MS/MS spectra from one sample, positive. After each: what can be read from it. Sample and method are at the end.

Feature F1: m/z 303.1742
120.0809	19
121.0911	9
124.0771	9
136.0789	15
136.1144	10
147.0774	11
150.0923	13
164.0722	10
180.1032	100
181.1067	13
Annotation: Likely formula C17H22N2O3 ([M+H]+, ion C17H23N2O3+). This scan alone may not settle the call. RT 5.1 min.
Peaks:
120.0809 C8H10N+
124.0771 C7H10NO+
147.0774 C5H11N2O3+
150.0923 C9H12NO+
164.0722 C9H10NO2+
180.1032 C10H14NO2+

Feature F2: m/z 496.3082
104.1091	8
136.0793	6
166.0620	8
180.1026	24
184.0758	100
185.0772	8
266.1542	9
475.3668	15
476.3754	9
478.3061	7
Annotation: Ion formula probably C23H47NO8P+. Likely class: Glycerophospholipids. RT 5.1 min.
Peaks:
166.0620 C5H13NO3P+
180.1026 C10H14NO2+
184.0758 C12H10NO+

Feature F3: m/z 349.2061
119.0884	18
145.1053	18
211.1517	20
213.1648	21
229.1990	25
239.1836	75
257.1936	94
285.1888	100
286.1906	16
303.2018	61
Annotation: Precursor loses CH2O2 + H2O to 285.1888. Formula candidates: C17H33O5S+ (88% of fragment height). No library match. RT 5.4 min.

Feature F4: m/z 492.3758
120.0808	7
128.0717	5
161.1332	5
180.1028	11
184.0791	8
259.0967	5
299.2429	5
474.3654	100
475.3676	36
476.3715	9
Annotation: Ion formula probably C29H50NO5+. This scan alone may not settle the call. RT 5.2 min.

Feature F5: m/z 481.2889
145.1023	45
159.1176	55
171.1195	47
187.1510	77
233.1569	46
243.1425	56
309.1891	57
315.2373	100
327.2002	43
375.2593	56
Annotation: Small ions: 159.1176 C12H15+, 145.1023 C11H13+. No confident formula. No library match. RT 5.4 min.

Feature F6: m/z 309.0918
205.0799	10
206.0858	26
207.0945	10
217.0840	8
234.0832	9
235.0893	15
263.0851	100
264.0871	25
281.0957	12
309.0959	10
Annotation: Ion formula probably C14H17N2O4S+. RT 5.3 min.
Peaks:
205.0799 C11H13N2S+
207.0945 C11H15N2S+
235.0893 C12H15N2OS+ (C2H2O3 lost)
263.0851 C13H15N2O2S+ (CH2O2 lost)
281.0957 C13H17N2O3S+ (CO lost)

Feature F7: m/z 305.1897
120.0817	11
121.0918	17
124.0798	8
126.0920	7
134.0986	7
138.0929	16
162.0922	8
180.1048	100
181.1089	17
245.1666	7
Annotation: Ion formula probably C17H25N2O3+. This scan alone may not settle the call. Much of the strong signal is not assigned to this ion. RT 5.0 min.

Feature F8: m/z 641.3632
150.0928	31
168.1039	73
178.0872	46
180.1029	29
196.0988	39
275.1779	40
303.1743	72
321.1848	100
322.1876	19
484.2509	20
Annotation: Possibly a dimer of the ion at 321.1848. Small ions: 150.0928 C9H12NO+. No confident formula. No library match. RT 5.1 min.

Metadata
Organisms in the study include: Homo sapiens, Rattus norvegicus
Mass spectrometer: maXis
Preparation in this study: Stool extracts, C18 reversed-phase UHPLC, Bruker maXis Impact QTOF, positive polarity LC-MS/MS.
Material: stool
Method: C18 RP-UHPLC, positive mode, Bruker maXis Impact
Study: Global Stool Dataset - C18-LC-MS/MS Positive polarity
Tags: Stool
